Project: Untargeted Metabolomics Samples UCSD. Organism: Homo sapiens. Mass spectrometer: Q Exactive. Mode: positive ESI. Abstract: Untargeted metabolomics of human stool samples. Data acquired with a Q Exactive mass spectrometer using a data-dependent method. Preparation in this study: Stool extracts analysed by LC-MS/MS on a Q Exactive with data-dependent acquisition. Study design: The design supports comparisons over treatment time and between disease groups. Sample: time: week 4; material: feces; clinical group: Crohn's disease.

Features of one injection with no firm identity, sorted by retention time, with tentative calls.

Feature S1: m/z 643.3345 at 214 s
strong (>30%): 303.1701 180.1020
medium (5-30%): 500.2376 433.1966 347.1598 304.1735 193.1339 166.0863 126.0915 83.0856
Likely formula C33H46N4O9 ([M+H]+, ion C33H47N4O9+). Confidence 0.78.
Peaks: 83.0856 C6H11+; 126.0915 C7H12NO+; 166.0863 C9H12NO2+; 180.1020 C10H14NO2+; 193.1339 C11H17N2O+; 303.1701 C17H23N2O3+; 347.1598 C18H23N2O5+; 433.1966 C22H29N2O7+; 500.2376 C26H34N3O7+

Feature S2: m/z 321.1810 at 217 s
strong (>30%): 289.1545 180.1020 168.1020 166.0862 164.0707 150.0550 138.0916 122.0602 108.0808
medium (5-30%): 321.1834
Best ion formula, uncertain: C17H25N2O4+. The call may need more than this one scan. Confidence 0.68.
Peaks: 108.0808 C7H10N+; 122.0602 C7H8NO+; 138.0916 C8H12NO+; 150.0550 C8H8NO2+; 164.0707 C9H10NO2+; 166.0862 C9H12NO2+; 168.1020 C9H14NO2+; 180.1020 C10H14NO2+; 289.1545 C16H21N2O3+; 321.1834 C17H25N2O4+ precursor

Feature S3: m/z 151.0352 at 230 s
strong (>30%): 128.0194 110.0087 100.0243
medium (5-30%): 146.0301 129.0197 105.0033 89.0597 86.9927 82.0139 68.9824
Probably not a sample metabolite as such: magnesium adduct ion, MgC5H7N2O2+. Confidence 0.79.

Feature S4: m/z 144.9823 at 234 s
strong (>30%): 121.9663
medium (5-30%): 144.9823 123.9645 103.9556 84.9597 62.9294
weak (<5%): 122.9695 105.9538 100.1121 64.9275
Reads as inorganic or metal-containing ion. Confidence 0.80.

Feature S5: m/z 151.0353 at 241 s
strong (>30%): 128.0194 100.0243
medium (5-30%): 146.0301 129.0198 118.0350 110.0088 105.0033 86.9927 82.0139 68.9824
Probably not a sample metabolite as such: magnesium adduct ion, MgC5H7N2O2+. Confidence 0.79.

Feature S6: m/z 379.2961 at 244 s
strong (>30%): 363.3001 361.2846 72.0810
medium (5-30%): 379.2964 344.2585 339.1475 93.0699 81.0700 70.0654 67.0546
Best ion formula, uncertain: C22H39N2O3+. Confidence 0.89.
Peaks: 67.0546 C5H7+; 70.0654 C4H8N+; 72.0810 C4H10N+; 81.0700 C6H9+; 93.0699 C7H9+; 344.2585 C22H34NO2+; 361.2846 C22H37N2O2+; 379.2964 C22H39N2O3+ precursor

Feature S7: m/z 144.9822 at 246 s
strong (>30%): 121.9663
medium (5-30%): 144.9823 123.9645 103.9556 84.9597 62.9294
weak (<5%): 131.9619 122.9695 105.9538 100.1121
Reads as inorganic or metal-containing ion. Confidence 0.80.

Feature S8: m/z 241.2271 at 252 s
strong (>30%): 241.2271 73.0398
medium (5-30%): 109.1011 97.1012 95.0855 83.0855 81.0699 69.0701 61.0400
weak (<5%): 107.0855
Likely formula C14H28N2O ([M+H]+, ion C14H29N2O+). Confidence 0.82.
Peaks: 69.0701 C5H9+; 73.0398 C2H5N2O+; 81.0699 C6H9+; 83.0855 C6H11+; 95.0855 C7H11+; 97.1012 C7H13+; 107.0855 C8H11+; 109.1011 C8H13+; 241.2271 C14H29N2O+ precursor
Chance of each structure for C14H28N2O [M+H]+: 5,5-dipentyl-1,3-diazinan-2-one, CCCCCC1(CCCCC)CNC(=O)NC1 (0.08); 4-undecylimidazolidin-2-one, CCCCCCCCCCCC1CNC(=O)N1 (0.08); other (0.84)

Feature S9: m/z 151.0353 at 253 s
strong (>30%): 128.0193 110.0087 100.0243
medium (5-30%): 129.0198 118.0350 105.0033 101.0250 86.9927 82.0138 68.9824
Probably not a sample metabolite as such: magnesium adduct ion, MgC5H7N2O2+. Confidence 0.79.

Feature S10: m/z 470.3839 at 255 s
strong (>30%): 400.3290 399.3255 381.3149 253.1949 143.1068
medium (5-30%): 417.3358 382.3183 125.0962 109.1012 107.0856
[M+NH4]+ of C27H48O5; probably 5beta-cholestane-3alpha,7alpha,12alpha,24,26-pentol, CC(CO)C(O)CCC(C)C1CCC2C3C(O)CC4CC(O)CCC4(C)C3CC(O)C12C or a near isomer. Confidence 0.77.
Peaks: 107.0856 C8H11+; 109.1012 C8H13+; 125.0962 C8H13O+; 143.1068 C8H15O2+; 253.1949 C19H25+; 381.3149 C27H41O+; 399.3255 C27H43O2+; 417.3358 C27H45O3+
Chance of each structure for C27H48O5 [M+NH4]+: 5beta-cholestane-3alpha,7alpha,12alpha,24,26-pentol, CC(CO)C(O)CCC(C)C1CCC2C3C(O)CC4CC(O)CCC4(C)C3CC(O)C12C (0.07); 5beta-Bufol, CC(CCCC(C)(O)CO)C1CCC2C3C(O)CC4CC(O)CCC4(C)C3CC(O)C12C (0.03); other (0.90)

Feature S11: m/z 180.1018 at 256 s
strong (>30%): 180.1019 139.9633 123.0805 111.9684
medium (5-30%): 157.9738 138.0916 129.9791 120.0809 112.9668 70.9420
Best ion formula, uncertain: C10H14NO2+. May be an in-source fragment. Much of the strong signal is not assigned to this ion.

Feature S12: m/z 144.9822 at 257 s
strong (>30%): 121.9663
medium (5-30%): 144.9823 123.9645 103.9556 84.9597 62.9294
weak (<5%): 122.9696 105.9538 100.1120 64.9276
Reads as inorganic or metal-containing ion. Confidence 0.80.

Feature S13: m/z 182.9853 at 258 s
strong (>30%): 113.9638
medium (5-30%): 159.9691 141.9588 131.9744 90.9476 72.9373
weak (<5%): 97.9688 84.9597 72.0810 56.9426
Reads as inorganic or metal-containing ion. Confidence 0.80.

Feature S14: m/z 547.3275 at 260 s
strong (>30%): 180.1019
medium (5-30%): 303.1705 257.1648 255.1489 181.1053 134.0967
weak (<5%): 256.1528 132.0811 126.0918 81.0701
Best ion formula, uncertain: C32H43N4O4+. Confidence 0.58.
Peaks: 134.0967 C9H12N+; 180.1019 C10H14NO2+; 255.1489 C16H19N2O+; 257.1648 C16H21N2O+; 303.1705 C17H23N2O3+

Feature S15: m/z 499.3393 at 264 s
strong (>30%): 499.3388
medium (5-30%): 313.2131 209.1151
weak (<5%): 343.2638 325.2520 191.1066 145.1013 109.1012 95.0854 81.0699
Best ion formula, uncertain: C29H48NaO5+. Confidence 0.55.
Peaks: 81.0699 C6H9+; 95.0854 C7H11+; 109.1012 C8H13+; 145.1013 C11H13+; 191.1066 C12H15O2+; 209.1151 C10H18NaO3+; 313.2131 C19H30NaO2+; 325.2520 C23H33O+; 343.2638 C23H35O2+; 499.3388 C29H48NaO5+ precursor

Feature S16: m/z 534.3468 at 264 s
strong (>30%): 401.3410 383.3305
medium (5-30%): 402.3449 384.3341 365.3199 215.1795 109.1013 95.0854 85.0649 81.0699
Likely formula C27H48O7S ([M+NH4]+, ion C27H52NO7S+). Likely class: Steroids and steroid derivatives. Confidence 0.85.
Peaks: 81.0699 C6H9+; 85.0649 C5H9O+; 95.0854 C7H11+; 109.1013 C8H13+; 215.1795 C16H23+

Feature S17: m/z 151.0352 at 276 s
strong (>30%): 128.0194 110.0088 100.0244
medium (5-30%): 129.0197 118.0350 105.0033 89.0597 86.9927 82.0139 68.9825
Probably not a sample metabolite as such: magnesium adduct ion, MgC5H7N2O2+. Confidence 0.79.

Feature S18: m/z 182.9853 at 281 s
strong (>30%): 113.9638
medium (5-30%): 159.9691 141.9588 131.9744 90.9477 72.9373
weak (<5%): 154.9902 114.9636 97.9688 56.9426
Reads as inorganic or metal-containing ion. Confidence 0.80.

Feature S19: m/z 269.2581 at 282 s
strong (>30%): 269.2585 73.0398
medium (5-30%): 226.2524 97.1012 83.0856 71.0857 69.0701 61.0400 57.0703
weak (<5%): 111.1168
Likely formula C16H32N2O ([M+H]+, ion C16H33N2O+). Confidence 0.81.
Peaks: 57.0703 C4H9+; 69.0701 C5H9+; 71.0857 C5H11+; 73.0398 C2H5N2O+; 83.0856 C6H11+; 97.1012 C7H13+; 111.1168 C8H15+; 226.2524 C15H32N+; 269.2585 C16H33N2O+ precursor

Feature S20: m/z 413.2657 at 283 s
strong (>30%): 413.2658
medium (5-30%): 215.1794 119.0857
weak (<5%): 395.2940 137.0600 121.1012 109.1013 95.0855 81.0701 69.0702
Best ion formula, uncertain: C24H38NaO4+. Confidence 0.55.
Peaks: 69.0702 C5H9+; 81.0701 C6H9+; 95.0855 C7H11+; 109.1013 C8H13+; 119.0857 C9H11+; 121.1012 C9H13+; 137.0600 C8H9O2+; 215.1794 C16H23+; 413.2658 C24H38NaO4+ precursor

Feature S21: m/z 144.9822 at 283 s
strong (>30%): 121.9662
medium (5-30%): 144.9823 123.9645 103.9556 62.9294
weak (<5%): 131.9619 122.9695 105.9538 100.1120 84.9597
Reads as inorganic or metal-containing ion. Confidence 0.80.

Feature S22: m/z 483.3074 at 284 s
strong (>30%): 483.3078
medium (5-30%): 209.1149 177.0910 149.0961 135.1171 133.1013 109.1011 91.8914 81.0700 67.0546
Fragments with one fitting formula: 149.0961 C10H13O+, 135.1171 C10H15+, 133.1013 C10H13+, 109.1011 C8H13+, 81.0700 C6H9+, 67.0546 C5H7+.

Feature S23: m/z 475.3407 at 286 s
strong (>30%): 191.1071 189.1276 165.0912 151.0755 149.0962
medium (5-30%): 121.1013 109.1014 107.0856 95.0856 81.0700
Ion formula C29H47O5+; adduct and structure open. A better scan would help confirm this. Confidence 0.91.
Peaks: 81.0700 C6H9+; 95.0856 C7H11+; 107.0856 C8H11+; 109.1014 C8H13+; 121.1013 C9H13+; 149.0962 C10H13O+; 151.0755 C9H11O2+; 165.0912 C10H13O2+; 189.1276 C13H17O+; 191.1071 C12H15O2+

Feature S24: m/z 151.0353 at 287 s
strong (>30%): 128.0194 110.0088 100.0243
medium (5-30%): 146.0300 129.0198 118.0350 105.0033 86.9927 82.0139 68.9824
Probably not a sample metabolite as such: magnesium adduct ion, MgC5H7N2O2+. Confidence 0.79.

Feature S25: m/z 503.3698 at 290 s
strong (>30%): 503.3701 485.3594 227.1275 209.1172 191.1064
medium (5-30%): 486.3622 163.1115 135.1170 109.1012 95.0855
Ranked ion formulas (unconfirmed): C26H51N2O7+ (score 0.56, explains 91%). Top candidate: [M+H]+ of C26H50N2O7. Assuming C26H51N2O7+: peaks explained: 485.3594 C26H49N2O6+, 227.1275 C12H19O4+, 209.1172 C12H17O3+, 191.1064 C12H15O2+, 163.1115 C11H15O+, 135.1170 C10H15+, 109.1012 C8H13+, 95.0855 C7H11+. Precursor loses H2O to 485.3594.

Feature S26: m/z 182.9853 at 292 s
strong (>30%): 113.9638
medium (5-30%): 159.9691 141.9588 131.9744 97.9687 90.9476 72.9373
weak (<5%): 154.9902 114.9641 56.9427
Reads as inorganic or metal-containing ion. Confidence 0.80.

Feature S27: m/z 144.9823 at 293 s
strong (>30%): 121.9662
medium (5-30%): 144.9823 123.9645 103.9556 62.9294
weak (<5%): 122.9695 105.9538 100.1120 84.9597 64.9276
Reads as inorganic or metal-containing ion. Confidence 0.80.

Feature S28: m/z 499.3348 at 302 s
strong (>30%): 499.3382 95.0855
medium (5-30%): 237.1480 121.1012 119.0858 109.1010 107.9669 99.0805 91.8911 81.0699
Fragments with one fitting formula: 121.1012 C9H13+, 119.0858 C9H11+, 109.1010 C8H13+, 99.0805 C6H11O+, 95.0855 C7H11+, 81.0699 C6H9+.

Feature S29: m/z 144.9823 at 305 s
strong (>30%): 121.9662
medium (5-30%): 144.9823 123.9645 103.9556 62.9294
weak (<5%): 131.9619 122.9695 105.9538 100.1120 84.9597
Reads as inorganic or metal-containing ion. Confidence 0.80.

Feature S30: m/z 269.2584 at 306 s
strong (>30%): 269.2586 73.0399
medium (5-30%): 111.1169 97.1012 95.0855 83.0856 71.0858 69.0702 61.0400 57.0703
Likely formula C16H32N2O ([M+H]+, ion C16H33N2O+). Confidence 0.80.
Peaks: 57.0703 C4H9+; 69.0702 C5H9+; 71.0858 C5H11+; 73.0399 C2H5N2O+; 83.0856 C6H11+; 95.0855 C7H11+; 97.1012 C7H13+; 111.1169 C8H15+; 269.2586 C16H33N2O+ precursor

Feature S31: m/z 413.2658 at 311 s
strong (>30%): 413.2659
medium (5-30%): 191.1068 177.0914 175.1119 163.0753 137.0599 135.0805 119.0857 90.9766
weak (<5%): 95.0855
Best ion formula, uncertain: C24H38NaO4+. Confidence 0.57.
Peaks: 95.0855 C7H11+; 119.0857 C9H11+; 135.0805 C9H11O+; 137.0599 C8H9O2+; 163.0753 C10H11O2+; 175.1119 C12H15O+; 177.0914 C11H13O2+; 191.1068 C12H15O2+; 413.2659 C24H38NaO4+ precursor

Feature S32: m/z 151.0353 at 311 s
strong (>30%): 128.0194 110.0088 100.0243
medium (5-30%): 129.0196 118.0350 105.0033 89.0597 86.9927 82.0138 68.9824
Probably not a sample metabolite as such: magnesium adduct ion, MgC5H7N2O2+. Confidence 0.79.

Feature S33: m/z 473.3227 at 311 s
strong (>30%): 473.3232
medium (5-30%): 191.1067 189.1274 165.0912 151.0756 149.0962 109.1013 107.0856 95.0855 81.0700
Likely formula C27H46O5 ([M+Na]+, ion C27H46NaO5+). A better scan would help confirm this. Confidence 0.83.
Peaks: 81.0700 C6H9+; 95.0855 C7H11+; 107.0856 C8H11+; 109.1013 C8H13+; 149.0962 C10H13O+; 151.0756 C9H11O2+; 165.0912 C10H13O2+; 189.1274 C13H17O+; 191.1067 C12H15O2+; 473.3232 C27H46NaO5+ precursor

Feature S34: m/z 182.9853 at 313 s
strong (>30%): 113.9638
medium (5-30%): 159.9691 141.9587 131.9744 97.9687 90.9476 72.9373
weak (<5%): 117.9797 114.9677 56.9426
Reads as inorganic or metal-containing ion. Confidence 0.80.
